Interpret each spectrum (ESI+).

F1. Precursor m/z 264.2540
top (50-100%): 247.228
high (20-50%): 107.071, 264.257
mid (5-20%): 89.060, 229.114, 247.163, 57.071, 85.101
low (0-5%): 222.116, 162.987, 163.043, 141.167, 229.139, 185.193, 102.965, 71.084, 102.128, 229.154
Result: Precursor loses NH3 to 247.228. Fragments with one fitting formula: 107.071 C4H11O3+. Formula: undetermined. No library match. RT = 1.3 min

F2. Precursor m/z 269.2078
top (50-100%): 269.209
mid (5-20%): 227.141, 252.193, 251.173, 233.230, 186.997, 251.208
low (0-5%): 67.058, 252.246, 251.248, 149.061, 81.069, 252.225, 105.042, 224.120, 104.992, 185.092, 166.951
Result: Tentative composition C14H30NaO3+. This ion alone may not settle the call. RT = 1.3 min

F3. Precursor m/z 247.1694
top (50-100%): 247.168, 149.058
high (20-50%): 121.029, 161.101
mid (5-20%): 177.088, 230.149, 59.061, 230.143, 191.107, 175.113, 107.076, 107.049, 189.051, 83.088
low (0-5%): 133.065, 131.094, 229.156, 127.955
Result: Tentative composition C16H23O2+. RT = 1.3 min

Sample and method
Sample origin: Mus musculus
Strain: C57BL/6
Time: 24 weeks of age
Treatment: control diet
Material: dorsal root ganglia
Data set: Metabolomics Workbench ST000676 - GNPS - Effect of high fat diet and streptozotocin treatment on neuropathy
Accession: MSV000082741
